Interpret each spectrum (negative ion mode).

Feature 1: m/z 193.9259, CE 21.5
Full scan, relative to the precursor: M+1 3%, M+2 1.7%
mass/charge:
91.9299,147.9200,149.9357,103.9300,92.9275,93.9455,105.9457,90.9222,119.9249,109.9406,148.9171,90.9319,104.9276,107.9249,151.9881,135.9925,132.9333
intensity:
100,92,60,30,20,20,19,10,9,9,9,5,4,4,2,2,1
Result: Likely inorganic or metal-containing ion. (p = 0.80). Elutes at 5.2 min.

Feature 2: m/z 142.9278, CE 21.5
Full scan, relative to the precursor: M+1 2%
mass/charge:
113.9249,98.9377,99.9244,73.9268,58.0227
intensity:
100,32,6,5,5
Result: Likely inorganic or metal-containing ion. (p = 0.80). Elutes at 5.2 min.

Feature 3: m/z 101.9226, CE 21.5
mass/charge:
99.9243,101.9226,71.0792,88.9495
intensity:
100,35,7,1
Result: Likely inorganic or metal-containing ion. This scan alone may not settle the call. (p = 0.78) The spectrum may be mixed. Elutes at 5.2 min.

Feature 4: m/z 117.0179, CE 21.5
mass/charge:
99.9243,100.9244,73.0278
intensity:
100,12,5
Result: Likely inorganic or metal-containing ion. (p = 0.80) The spectrum may be mixed. Elutes at 5.2 min.

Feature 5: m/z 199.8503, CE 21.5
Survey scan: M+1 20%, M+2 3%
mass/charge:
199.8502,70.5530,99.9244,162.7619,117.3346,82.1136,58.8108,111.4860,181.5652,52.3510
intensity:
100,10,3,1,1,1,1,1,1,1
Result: Likely inorganic or metal-containing ion. This scan alone may not settle the call. (p = 0.78). Elutes at 5.2 min.

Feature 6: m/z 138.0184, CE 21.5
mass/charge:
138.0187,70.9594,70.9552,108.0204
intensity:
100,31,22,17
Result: Likely inorganic or metal-containing ion. (p = 0.80). Elutes at 5.2 min.

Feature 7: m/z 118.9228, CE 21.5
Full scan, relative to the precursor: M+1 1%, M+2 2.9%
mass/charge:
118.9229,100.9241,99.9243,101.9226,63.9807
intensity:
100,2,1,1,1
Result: Likely inorganic or metal-containing ion. (p = 0.80). Elutes at 5.2 min.

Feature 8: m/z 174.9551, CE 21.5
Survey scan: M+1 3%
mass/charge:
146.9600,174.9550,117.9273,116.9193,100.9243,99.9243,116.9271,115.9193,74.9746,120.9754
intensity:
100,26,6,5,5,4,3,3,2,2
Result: Likely inorganic or metal-containing ion. (p = 0.80). Elutes at 5.3 min.

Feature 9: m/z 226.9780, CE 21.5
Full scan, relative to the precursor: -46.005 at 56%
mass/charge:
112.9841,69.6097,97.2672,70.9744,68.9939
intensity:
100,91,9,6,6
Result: Likely inorganic or metal-containing ion. This scan alone may not settle the call. (p = 0.78). Elutes at 5.3 min.

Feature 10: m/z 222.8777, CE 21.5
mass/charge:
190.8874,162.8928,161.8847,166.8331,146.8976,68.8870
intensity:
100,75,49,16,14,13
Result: Likely inorganic or metal-containing ion. (p = 0.80). Elutes at 5.3 min.

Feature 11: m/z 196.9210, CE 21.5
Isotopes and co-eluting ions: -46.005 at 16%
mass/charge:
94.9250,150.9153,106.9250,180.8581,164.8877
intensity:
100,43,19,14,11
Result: Likely inorganic or metal-containing ion. (p = 0.80). Elutes at 5.3 min.

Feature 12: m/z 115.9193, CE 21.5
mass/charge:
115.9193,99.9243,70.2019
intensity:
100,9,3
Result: Likely inorganic or metal-containing ion. This scan alone may not settle the call. (p = 0.78). Elutes at 5.3 min.

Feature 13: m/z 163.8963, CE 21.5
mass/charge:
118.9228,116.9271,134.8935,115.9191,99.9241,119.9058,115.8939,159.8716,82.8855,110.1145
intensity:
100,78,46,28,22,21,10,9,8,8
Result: Likely inorganic or metal-containing ion. (p = 0.80). Elutes at 5.3 min.

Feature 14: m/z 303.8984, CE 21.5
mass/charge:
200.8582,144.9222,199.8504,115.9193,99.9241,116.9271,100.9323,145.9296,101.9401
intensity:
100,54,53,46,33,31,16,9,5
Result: Likely inorganic or metal-containing ion. (p = 0.80). Elutes at 5.3 min.

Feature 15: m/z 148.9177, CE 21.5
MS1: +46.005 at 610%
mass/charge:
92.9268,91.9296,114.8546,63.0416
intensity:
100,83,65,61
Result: Likely inorganic or metal-containing ion. (p = 0.65). Elutes at 5.3 min.

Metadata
Species: Solanum lycopersicum
Instrument: Thermo Q Exactive Plus Orbitrap
Run details: strain: Moneymaker; extract: isopropanol/chloroform/methanol lipid extraction; method: C30 reversed phase, negative mode; treatment: control (no waterlogging); material: roots; chromatography: Reversed phase; Thermo Accucore C30 (150 x 2.1mm,2.6um)
Data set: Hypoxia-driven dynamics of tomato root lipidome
